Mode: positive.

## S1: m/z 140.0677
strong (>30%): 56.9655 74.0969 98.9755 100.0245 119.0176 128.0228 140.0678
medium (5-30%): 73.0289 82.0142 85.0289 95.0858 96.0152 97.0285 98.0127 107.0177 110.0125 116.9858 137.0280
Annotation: Composition C5H11NNaO2+; not identified further. Another ion of the same compound would help confirm this. Much of the strong signal is not assigned to this ion. tR 1.5 min.

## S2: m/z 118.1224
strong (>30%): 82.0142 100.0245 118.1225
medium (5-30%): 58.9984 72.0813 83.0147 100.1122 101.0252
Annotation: Peaks explained: 100.1122 C6H14N+, 72.0813 C4H10N+. Composition C6H16NO+; not identified further. Much of the strong signal is not assigned to this ion. tR 1.3 min.

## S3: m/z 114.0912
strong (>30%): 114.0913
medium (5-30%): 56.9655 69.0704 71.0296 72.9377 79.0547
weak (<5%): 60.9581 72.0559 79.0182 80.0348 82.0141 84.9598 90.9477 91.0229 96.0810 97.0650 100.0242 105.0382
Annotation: Main product ions: 97.0650 C6H9O+, 96.0810 C6H10N+, 79.0547 C6H7+, 69.0704 C5H9+. Best ion formula, uncertain: C6H12NO+. tR 1.3 min.

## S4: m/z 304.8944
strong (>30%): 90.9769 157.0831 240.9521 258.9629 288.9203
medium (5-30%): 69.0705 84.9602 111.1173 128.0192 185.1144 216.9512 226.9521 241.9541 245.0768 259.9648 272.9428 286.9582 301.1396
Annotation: Likely inorganic or metal-containing ion. tR 1.3 min.

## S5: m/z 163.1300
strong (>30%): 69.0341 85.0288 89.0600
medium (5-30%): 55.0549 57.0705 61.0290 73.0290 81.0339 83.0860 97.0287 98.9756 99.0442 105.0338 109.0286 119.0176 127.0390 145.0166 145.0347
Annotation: Small ions: 89.0600 C4H9O2+. tR 1.5 min.

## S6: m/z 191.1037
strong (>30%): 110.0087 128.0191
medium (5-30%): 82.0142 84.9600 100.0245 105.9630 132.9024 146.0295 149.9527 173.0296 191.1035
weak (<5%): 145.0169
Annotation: Composition C10H16NaO2+; not identified further. Another ion of the same compound would help confirm this. Much of the strong signal is not assigned to this ion. tR 1.3 min.

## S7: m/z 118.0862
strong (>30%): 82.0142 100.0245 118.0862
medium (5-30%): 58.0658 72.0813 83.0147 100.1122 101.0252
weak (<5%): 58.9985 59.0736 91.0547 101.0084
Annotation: Peaks explained: 72.0813 C4H10N+, 58.0658 C3H8N+. Composition C5H12NO2+; not identified further. Much of the strong signal is not assigned to this ion. tR 1.4 min.

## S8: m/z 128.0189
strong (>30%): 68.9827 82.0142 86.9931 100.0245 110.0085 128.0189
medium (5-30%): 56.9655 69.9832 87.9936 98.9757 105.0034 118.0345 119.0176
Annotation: Probably not a sample metabolite as such: magnesium adduct ion, MgC3H6NO3+. tR 1.4 min.

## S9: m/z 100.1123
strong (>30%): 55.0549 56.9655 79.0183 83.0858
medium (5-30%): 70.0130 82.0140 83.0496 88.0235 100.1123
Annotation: Peaks explained: 83.0858 C6H11+, 55.0549 C4H7+. Composition C6H14N+; not identified further. tR 1.5 min.

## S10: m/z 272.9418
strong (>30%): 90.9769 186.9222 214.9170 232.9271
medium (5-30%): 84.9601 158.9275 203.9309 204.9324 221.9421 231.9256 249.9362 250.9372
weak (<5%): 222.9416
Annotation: Likely inorganic or metal-containing ion. tR 1.2 min.

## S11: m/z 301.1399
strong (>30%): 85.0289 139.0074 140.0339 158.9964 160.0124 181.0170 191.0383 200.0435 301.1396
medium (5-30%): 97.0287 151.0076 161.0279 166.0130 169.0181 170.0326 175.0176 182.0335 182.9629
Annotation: Best ion formula, uncertain: C16H22NaO4+. This scan alone may not settle the call. tR 1.5 min.

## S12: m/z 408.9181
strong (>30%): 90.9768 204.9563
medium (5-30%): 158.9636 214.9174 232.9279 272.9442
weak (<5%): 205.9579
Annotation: Likely inorganic or metal-containing ion. tR 1.3 min.

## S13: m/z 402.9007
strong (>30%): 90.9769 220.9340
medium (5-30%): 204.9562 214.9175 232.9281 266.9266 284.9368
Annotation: Likely inorganic or metal-containing ion. tR 1.3 min.

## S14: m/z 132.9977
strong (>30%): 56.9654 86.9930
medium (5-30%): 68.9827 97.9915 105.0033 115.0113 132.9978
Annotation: Probably not a sample metabolite as such: magnesium adduct ion, MgC2H5O5+. tR 1.3 min.

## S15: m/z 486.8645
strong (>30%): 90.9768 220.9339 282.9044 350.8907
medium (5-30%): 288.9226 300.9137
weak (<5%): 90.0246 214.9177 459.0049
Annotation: Likely inorganic or metal-containing ion. tR 1.3 min.

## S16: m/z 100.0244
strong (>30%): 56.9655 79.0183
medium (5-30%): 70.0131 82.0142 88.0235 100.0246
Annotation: Precursor loses H2O to 82.0142, CH2O to 70.0131. tR 1.4 min.

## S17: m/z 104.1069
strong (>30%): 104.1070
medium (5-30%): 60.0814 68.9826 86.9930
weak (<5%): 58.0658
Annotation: Composition C5H14NO+; not identified further. tR 1.3 min.

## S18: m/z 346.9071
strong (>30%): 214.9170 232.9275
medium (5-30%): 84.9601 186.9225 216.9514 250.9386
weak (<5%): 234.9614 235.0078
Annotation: Likely inorganic or metal-containing ion. tR 1.2 min.

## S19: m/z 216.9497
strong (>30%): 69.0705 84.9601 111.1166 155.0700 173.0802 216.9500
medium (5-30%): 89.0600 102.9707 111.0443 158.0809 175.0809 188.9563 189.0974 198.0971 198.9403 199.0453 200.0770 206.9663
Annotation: Precursor loses H2O to 198.9403. tR 1.4 min.

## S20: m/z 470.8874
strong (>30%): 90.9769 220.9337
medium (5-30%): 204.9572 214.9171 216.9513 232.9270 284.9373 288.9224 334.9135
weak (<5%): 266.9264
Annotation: Likely inorganic or metal-containing ion. tR 1.2 min.

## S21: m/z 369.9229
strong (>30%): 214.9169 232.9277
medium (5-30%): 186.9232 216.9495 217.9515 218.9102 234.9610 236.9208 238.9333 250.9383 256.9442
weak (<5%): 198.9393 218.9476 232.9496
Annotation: Likely inorganic or metal-containing ion. tR 1.2 min.

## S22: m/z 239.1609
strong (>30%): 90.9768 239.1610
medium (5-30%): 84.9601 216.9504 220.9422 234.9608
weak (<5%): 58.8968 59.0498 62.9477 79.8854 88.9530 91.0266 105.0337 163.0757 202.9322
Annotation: Best ion formula, uncertain: C12H24NaO3+. The call may need more than this one scan. tR 1.3 min.

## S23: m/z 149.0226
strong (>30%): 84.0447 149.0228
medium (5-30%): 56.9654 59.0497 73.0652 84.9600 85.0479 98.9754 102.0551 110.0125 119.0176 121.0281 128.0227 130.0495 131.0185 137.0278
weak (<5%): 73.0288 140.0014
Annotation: Best ion formula, uncertain: C8H5O3+. This scan alone may not settle the call. Much of the strong signal is not assigned to this ion. tR 1.5 min.

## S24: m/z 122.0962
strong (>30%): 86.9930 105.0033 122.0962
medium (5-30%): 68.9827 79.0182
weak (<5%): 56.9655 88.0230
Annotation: Composition C8H12N+; not identified further. This scan alone may not settle the call. Much of the strong signal is not assigned to this ion. tR 1.5 min.

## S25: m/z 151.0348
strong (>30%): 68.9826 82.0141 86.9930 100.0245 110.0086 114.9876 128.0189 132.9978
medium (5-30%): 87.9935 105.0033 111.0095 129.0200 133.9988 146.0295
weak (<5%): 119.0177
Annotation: Probably not a sample metabolite as such: magnesium adduct ion, MgC5H7N2O2+. tR 1.4 min.

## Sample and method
The study covers: Bacteria, Fungi
MS platform: Q Exactive Plus
Study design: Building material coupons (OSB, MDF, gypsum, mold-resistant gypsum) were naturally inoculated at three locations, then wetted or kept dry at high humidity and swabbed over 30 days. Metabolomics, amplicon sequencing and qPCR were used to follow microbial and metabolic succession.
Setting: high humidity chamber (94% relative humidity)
Material: building material coupon swab
Study: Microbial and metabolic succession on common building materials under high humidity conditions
Tags: metabolomics, built environment
